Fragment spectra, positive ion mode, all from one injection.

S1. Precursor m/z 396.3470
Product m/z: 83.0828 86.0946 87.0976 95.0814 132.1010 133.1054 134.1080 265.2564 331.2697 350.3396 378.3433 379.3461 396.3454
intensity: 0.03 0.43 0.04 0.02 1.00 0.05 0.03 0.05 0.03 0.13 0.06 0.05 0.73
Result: Tentatively the lipid FA 18:1 amide of leucine (C24H45NO3, [M+H]+). A better scan would help confirm this. RT = 10.5 min.
Assigned peaks: 396.3454 C24H46NO3+ precursor | 350.3396 C23H44NO+ (loss of CH2O2) | 132.1010 C6H14NO2+

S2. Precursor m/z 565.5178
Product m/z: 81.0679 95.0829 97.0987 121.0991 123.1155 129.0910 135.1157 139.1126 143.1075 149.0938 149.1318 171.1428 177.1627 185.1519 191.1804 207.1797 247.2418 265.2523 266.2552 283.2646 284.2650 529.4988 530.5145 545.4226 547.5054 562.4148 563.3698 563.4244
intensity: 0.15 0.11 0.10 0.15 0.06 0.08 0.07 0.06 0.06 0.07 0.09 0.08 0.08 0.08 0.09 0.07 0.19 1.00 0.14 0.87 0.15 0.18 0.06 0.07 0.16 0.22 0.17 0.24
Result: The ion is C36H69O4+. A better scan would help confirm this. RT = 10.6 min

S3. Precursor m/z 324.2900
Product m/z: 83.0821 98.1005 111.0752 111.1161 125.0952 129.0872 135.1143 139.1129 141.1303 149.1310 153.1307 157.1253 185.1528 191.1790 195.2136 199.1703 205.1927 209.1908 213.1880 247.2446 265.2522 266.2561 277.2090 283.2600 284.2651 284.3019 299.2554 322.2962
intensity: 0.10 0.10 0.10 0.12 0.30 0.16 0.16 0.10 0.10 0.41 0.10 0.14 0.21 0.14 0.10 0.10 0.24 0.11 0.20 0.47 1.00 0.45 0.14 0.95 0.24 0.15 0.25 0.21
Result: The ion is C20H38NO2+. A better scan would help confirm this. RT = 10.6 min.
Assigned peaks: 283.2600 C18H35O2+ (loss of C2H3N) | 265.2522 C18H33O+ (loss of C2H5NO) | 191.1790 C14H23+ | 185.1528 C11H21O2+ | 149.1310 C11H17+ | 125.0952 C8H13O+ | 111.1161 C8H15+

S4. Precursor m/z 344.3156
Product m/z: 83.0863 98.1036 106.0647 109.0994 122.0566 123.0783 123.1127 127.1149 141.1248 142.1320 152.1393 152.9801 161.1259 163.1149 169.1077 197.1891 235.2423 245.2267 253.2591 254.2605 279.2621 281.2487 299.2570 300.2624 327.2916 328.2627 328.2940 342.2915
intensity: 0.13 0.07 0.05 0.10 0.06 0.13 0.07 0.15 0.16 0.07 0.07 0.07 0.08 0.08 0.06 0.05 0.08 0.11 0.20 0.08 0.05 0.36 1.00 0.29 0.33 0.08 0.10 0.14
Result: The ion is C20H42NO3+. RT = 10.7 min

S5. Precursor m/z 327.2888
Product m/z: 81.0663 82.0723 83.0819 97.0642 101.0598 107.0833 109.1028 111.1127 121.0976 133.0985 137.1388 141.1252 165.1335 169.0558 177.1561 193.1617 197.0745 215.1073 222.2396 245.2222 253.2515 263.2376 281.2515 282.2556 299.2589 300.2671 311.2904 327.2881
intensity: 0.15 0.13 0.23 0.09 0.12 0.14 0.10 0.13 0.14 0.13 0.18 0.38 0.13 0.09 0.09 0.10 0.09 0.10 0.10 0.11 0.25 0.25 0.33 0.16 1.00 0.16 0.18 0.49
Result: The ion is C20H39O3+. A better scan would help confirm this. Some main peaks are unassigned, so the spectrum may be mixed. RT = 10.7 min

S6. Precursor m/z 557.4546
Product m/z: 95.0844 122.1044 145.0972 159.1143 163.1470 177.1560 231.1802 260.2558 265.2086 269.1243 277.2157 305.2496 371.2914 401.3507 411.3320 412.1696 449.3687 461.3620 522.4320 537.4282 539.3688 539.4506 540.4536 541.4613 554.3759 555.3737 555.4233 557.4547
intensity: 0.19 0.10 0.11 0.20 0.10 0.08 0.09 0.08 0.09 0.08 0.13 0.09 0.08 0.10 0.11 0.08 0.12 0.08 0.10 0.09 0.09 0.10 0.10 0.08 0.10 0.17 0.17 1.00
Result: Ion formula probably C36H61O4+. A better scan would help confirm this. RT = 10.7 min

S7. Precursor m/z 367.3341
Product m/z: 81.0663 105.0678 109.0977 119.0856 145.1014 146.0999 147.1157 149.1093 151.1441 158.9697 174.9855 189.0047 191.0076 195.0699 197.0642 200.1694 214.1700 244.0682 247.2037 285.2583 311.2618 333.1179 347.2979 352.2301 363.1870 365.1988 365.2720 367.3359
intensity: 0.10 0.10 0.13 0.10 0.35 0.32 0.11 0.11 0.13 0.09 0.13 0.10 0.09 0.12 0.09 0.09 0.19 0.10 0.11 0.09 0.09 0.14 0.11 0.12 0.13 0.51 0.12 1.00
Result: Ion formula probably C27H43+. A better scan would help confirm this. Some main peaks are unassigned, so the spectrum may be mixed. RT = 10.8 min

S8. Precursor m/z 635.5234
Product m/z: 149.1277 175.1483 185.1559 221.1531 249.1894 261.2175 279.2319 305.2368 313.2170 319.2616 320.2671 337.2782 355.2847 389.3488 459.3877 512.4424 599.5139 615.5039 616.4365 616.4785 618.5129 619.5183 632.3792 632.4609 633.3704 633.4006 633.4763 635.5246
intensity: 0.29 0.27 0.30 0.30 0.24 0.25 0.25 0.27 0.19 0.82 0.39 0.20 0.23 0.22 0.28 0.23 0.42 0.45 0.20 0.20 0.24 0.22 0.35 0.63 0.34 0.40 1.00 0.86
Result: Ion formula probably C39H71O6+. A better scan would help confirm this. Some main peaks are unassigned, so the spectrum may be mixed. RT = 10.8 min

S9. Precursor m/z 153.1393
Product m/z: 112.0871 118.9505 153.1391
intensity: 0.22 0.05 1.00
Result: Ion formula probably C9H17N2+. A better scan would help confirm this. RT = 10.9 min

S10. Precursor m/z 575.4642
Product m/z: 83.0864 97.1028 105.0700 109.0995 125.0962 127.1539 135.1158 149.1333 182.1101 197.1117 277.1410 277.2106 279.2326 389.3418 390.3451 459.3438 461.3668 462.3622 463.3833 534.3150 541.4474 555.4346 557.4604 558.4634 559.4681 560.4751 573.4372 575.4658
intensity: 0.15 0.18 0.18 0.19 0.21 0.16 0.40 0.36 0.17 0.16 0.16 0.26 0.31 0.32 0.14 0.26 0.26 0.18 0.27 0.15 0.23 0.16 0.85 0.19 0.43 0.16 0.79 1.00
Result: Ion formula probably C36H63O5+. A better scan would help confirm this. RT = 11.0 min

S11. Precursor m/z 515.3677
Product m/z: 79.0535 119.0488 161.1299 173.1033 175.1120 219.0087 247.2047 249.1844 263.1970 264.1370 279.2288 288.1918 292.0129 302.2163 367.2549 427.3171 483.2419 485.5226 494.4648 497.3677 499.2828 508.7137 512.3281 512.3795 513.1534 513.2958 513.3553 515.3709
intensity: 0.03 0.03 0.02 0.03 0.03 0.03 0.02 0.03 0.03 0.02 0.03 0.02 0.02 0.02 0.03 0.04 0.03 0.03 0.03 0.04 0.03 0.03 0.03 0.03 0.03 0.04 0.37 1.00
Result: Ion formula probably C30H52NaO5+. A better scan would help confirm this. RT = 11.0 min

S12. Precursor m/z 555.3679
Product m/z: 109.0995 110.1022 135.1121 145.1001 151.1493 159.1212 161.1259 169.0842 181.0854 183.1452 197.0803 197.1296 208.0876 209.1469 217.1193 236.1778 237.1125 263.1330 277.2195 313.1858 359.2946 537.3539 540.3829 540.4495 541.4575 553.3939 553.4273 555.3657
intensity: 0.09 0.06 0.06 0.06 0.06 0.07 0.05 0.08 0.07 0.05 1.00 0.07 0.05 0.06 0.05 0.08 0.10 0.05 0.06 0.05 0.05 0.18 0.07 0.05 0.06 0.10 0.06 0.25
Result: Ion formula probably C34H51O6+. RT = 11.0 min.
Chance of each structure for C34H50O6 [M+H]+: Ganodermic acid S, CC(=O)OC1CCC2(C)C3=CCC4(C)C(C(C)CCC=C(C)C(=O)O)CC(OC(C)=O)C4(C)C3=CCC2C1(C)C 0.14 | other 0.86
Assigned peaks: 555.3657 C34H51O6+ precursor | 537.3539 C34H49O5+ (loss of H2O) | 197.0803 C10H13O4+ | 181.0854 C10H13O3+ | 169.0842 C9H13O3+ | 145.1001 C11H13+

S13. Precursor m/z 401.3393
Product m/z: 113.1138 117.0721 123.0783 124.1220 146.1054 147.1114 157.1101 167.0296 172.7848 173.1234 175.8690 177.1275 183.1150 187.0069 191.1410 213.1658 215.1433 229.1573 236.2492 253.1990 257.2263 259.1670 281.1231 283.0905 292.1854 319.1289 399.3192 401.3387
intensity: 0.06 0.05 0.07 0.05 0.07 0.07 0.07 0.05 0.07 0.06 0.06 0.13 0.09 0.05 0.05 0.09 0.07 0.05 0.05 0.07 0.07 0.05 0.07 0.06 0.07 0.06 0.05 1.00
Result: Ion formula probably C27H45O2+. A better scan would help confirm this. RT = 11.1 min

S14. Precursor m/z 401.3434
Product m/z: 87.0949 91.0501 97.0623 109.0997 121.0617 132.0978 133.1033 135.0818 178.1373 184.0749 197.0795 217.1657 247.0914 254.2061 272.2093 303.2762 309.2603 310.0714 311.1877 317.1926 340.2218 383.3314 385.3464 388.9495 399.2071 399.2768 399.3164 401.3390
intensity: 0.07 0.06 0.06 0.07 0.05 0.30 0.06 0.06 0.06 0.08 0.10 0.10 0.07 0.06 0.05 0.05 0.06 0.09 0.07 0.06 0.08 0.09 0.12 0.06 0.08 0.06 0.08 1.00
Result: Ion formula probably C27H45O2+. A better scan would help confirm this. RT = 11.1 min

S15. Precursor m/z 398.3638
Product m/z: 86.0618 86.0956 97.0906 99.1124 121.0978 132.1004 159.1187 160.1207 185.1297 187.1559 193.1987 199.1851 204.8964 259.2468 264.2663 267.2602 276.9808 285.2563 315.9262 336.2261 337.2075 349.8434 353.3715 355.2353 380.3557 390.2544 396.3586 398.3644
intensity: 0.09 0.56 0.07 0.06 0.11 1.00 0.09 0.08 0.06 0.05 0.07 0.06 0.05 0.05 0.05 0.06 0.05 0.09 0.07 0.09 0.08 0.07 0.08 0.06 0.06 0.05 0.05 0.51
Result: Candidate ion formulas, none certain: C24H48NO3+ (score 0.71, explains 31%). Top candidate: [M+H]+ of C24H47NO3. Under C24H48NO3+: fragment formulas: 285.2563 C21H33+, 264.2663 C18H34N+, 132.1004 C6H14NO2+, 86.0956 C5H12N+. RT = 11.2 min

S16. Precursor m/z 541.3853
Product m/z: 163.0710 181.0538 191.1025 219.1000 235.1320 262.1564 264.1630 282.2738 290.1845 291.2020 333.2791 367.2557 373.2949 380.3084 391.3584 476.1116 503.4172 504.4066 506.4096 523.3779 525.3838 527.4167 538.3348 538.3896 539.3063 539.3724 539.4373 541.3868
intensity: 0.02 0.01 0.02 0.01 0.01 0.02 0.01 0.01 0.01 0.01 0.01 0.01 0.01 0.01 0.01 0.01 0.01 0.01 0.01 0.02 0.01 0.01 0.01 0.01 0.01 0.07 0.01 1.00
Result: Ion formula probably C34H53O5+. A better scan would help confirm this. RT = 11.3 min

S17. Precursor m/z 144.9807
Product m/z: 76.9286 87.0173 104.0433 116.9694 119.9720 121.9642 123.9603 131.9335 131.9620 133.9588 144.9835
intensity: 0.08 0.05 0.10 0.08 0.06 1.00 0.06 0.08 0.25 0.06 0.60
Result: Likely inorganic or metal-containing ion. RT = 11.3 min

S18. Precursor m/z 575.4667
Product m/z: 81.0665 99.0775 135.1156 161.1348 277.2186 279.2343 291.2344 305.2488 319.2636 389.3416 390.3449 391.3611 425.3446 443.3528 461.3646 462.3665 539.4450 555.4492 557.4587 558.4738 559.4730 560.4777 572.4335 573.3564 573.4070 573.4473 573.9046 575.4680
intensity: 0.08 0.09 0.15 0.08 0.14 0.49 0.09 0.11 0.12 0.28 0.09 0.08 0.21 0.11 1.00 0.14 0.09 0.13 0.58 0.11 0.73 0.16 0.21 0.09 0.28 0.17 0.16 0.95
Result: Low-mass fragments fit 135.1156 C10H15+. RT = 11.3 min

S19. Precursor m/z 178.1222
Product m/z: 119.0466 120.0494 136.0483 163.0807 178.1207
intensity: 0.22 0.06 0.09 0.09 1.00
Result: Ion formula probably C11H16NO+. RT = 11.3 min

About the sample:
Sample origin: Mus musculus
Mass spectrometer: maXis
Preparation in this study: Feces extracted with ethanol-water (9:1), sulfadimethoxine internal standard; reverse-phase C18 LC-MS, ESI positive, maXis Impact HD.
Time: 11 months
Genotype: Iga knockout
Method: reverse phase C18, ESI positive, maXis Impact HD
Material: feces
Treatment: high-fat diet
Antibiotics: none
Health: NASH, HCC, no IgA
Strain: C57Bl/6
Extract: ethanol-water (9:1)
Study: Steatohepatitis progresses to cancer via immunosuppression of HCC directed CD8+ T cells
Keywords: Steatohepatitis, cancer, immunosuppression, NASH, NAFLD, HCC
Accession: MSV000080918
